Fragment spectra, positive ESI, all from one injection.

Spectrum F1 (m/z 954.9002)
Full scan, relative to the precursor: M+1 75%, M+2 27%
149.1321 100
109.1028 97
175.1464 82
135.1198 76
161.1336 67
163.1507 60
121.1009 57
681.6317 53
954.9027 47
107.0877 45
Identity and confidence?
Low-mass fragments fit 161.1336 C12H17+. Formula: undetermined. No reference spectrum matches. Retention time: 11.0 min. Energy setting: 20.

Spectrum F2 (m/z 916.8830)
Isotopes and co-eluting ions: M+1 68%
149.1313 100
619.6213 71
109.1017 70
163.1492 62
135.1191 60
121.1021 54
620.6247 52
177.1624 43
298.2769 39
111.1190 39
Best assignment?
Low-mass fragments fit 163.1492 C12H19+, 109.1017 C8H13+. Formula: undetermined. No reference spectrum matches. Retention time: 11.0 min. Energy setting: 20.

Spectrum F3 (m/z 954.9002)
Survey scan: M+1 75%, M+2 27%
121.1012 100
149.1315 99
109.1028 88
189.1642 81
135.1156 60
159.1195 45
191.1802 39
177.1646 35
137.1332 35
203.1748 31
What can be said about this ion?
Low-mass fragments fit 137.1332 C10H17+. Formula: undetermined. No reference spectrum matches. Retention time: 11.0 min. Energy setting: 20.

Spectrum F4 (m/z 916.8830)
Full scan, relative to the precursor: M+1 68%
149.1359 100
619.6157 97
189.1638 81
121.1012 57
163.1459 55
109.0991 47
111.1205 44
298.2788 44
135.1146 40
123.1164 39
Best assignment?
Formula: undetermined. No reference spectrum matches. Retention time: 11.0 min. Energy setting: 20.

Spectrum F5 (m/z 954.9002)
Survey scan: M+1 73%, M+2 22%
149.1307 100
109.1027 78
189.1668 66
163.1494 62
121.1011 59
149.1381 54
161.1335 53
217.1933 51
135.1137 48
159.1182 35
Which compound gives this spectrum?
Low-mass fragments fit 163.1494 C12H19+, 161.1335 C12H17+, 159.1182 C12H15+. Formula: undetermined. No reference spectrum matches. Retention time: 11.1 min. Energy setting: 20.

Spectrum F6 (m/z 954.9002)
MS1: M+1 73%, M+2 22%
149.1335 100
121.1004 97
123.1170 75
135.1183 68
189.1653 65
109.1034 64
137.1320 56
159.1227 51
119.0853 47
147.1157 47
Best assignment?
Low-mass fragments fit 149.1335 C11H17+, 119.0853 C9H11+. Formula: undetermined. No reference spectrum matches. Retention time: 11.1 min. Energy setting: 20.

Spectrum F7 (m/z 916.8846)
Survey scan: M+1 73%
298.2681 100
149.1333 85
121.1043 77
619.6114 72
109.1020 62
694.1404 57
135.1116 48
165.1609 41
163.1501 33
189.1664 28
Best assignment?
Low-mass fragments fit 149.1333 C11H17+, 109.1020 C8H13+. Formula: undetermined. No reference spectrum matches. Retention time: 11.1 min. Energy setting: 20.

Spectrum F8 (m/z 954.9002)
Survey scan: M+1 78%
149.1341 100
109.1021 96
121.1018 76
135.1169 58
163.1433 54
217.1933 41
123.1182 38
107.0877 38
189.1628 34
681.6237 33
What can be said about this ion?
Low-mass fragments fit 109.1021 C8H13+. Formula: undetermined. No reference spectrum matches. Retention time: 11.1 min. Energy setting: 20.

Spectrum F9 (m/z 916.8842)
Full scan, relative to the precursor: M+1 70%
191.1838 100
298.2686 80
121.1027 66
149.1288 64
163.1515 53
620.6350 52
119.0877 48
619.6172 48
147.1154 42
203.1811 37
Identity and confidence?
Low-mass fragments fit 149.1288 C6H17N2O2+. Formula: undetermined. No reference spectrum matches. Retention time: 11.1 min. Energy setting: 20.

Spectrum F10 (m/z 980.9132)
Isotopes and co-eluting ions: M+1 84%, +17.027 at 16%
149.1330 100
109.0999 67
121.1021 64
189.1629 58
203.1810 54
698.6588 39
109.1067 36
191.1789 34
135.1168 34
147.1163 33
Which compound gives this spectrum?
Low-mass fragments fit 149.1330 C11H17+. Formula: undetermined. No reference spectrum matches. Retention time: 11.1 min. Energy setting: 20.

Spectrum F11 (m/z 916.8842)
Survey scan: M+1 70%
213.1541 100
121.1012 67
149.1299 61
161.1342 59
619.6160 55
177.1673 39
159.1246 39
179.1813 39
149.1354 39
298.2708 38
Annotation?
Formula: undetermined. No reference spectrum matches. Retention time: 11.1 min. Energy setting: 20.

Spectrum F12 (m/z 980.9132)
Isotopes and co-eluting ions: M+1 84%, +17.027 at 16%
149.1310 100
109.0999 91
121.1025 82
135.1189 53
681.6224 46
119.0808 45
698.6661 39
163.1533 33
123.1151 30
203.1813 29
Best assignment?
Formula: undetermined. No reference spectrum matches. Retention time: 11.1 min. Energy setting: 20.

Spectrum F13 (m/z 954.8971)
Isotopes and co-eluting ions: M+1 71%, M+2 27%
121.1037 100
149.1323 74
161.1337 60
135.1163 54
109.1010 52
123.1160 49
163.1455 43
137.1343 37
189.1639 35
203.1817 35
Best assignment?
Low-mass fragments fit 161.1337 C12H17+, 149.1323 C11H17+, 109.1010 C8H13+. Formula: undetermined. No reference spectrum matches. Retention time: 11.1 min. Energy setting: 20.

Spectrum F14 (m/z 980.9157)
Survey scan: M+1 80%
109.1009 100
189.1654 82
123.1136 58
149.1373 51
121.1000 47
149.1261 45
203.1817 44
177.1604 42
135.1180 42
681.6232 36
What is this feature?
Low-mass fragments fit 109.1009 C8H13+. Formula: undetermined. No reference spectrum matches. Retention time: 11.1 min. Energy setting: 20.

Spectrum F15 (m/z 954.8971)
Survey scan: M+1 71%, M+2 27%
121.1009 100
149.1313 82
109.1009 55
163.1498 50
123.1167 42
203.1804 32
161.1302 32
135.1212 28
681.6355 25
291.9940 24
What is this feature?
Low-mass fragments fit 109.1009 C8H13+. Formula: undetermined. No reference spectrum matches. Retention time: 11.1 min. Energy setting: 20.

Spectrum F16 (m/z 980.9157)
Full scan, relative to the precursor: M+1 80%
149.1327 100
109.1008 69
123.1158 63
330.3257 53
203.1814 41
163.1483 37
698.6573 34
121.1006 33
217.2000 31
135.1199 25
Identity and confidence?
Low-mass fragments fit 163.1483 C12H19+, 149.1327 C11H17+, 109.1008 C8H13+. Formula: undetermined. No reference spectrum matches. Retention time: 11.1 min. Energy setting: 20.

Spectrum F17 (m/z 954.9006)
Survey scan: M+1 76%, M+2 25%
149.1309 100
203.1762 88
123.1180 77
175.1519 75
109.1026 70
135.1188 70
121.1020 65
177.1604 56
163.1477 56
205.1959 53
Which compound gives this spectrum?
Low-mass fragments fit 109.1026 C8H13+. Formula: undetermined. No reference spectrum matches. Retention time: 11.1 min. Energy setting: 20.

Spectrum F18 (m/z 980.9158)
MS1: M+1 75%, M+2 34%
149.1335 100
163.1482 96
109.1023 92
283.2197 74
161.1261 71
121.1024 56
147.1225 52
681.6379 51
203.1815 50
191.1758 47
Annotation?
Low-mass fragments fit 163.1482 C12H19+, 149.1335 C11H17+, 109.1023 C8H13+. Formula: undetermined. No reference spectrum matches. Retention time: 11.1 min. Energy setting: 20.

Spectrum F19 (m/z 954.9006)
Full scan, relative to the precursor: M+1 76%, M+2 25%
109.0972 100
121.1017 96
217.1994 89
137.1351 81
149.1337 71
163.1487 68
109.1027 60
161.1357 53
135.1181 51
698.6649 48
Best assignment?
Low-mass fragments fit 163.1487 C12H19+, 149.1337 C11H17+. Formula: undetermined. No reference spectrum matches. Retention time: 11.1 min. Energy setting: 20.

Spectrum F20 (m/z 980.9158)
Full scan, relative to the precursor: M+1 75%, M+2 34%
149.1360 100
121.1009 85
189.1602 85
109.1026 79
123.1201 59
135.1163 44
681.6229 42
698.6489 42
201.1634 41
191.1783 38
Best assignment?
Low-mass fragments fit 109.1026 C8H13+. Formula: undetermined. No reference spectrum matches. Retention time: 11.1 min. Energy setting: 20.

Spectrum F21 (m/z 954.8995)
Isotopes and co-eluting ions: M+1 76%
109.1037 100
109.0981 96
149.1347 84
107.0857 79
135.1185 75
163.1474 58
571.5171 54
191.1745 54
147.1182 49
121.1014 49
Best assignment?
Low-mass fragments fit 147.1182 C11H15+, 107.0857 C8H11+. Formula: undetermined. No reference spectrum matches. Retention time: 11.1 min. Energy setting: 20.

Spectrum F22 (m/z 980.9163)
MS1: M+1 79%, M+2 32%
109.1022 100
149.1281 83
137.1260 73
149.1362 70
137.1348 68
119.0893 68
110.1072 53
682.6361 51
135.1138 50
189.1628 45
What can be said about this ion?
Low-mass fragments fit 149.1281 C6H17N2O2+, 109.1022 C8H13+. Formula: undetermined. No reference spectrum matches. Retention time: 11.1 min. Energy setting: 20.

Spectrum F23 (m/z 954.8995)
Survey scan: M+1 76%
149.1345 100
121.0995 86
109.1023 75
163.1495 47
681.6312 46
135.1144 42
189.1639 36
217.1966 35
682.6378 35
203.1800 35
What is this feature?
Low-mass fragments fit 163.1495 C12H19+, 109.1023 C8H13+. Formula: undetermined. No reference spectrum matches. Retention time: 11.1 min. Energy setting: 20.

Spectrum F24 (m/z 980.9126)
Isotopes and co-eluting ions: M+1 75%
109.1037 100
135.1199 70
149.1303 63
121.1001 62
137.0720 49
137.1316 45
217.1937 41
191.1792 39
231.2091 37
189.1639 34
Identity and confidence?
Formula: undetermined. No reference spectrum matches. Retention time: 11.1 min. Energy setting: 20.

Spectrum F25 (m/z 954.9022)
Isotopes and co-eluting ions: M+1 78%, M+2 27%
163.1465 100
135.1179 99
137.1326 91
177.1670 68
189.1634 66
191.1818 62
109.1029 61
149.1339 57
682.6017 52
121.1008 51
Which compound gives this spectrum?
Low-mass fragments fit 149.1339 C11H17+, 137.1326 C10H17+. Formula: undetermined. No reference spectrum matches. Retention time: 11.1 min. Energy setting: 20.

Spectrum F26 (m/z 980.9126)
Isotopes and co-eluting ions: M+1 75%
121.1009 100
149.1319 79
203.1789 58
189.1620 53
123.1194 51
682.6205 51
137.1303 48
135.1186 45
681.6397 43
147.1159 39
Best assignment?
Formula: undetermined. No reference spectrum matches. Retention time: 11.1 min. Energy setting: 20.

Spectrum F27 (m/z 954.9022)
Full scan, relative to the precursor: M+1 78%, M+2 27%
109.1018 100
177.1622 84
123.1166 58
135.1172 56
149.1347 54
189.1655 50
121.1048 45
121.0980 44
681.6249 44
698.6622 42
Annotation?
Low-mass fragments fit 109.1018 C8H13+. Formula: undetermined. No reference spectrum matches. Retention time: 11.1 min. Energy setting: 20.

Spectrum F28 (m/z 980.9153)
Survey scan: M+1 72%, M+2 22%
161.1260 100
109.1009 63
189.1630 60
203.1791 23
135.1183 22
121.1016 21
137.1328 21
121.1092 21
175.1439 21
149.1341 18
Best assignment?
Low-mass fragments fit 137.1328 C10H17+, 109.1009 C8H13+. Formula: undetermined. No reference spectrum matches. Retention time: 11.1 min. Energy setting: 20.

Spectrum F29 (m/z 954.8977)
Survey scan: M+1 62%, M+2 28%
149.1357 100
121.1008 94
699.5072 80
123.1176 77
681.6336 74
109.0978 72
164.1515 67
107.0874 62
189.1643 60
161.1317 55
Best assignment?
Formula: undetermined. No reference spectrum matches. Retention time: 11.1 min. Energy setting: 20.

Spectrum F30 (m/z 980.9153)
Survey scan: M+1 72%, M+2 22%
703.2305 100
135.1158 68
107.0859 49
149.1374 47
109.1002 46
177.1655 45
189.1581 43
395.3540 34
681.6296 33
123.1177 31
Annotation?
Low-mass fragments fit 107.0859 C8H11+. Formula: undetermined. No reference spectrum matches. Retention time: 11.2 min. Energy setting: 20.

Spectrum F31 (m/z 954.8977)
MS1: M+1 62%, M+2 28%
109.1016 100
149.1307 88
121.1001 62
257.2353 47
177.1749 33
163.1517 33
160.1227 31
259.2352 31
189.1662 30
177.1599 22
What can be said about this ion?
Low-mass fragments fit 109.1016 C8H13+. Formula: undetermined. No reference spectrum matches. Retention time: 11.2 min. Energy setting: 20.

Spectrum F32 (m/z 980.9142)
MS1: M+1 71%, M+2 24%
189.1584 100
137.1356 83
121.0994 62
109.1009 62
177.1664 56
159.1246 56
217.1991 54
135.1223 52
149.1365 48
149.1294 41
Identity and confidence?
Low-mass fragments fit 109.1009 C8H13+. Formula: undetermined. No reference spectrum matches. Retention time: 11.2 min. Energy setting: 20.

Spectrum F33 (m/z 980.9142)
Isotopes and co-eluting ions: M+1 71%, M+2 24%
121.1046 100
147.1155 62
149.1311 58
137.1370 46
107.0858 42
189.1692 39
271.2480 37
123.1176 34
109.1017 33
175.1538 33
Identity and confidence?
Low-mass fragments fit 109.1017 C8H13+, 107.0858 C8H11+. Formula: undetermined. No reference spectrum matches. Retention time: 11.2 min. Energy setting: 20.

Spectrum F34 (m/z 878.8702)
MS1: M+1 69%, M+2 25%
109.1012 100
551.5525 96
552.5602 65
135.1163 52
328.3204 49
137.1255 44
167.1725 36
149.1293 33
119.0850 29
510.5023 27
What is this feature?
Low-mass fragments fit 109.1012 C8H13+. Formula: undetermined. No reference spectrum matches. Retention time: 11.2 min. Energy setting: 20.

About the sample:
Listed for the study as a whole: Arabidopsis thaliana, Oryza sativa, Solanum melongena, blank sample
MS platform: Waters XEVO-G2QTOF
Study: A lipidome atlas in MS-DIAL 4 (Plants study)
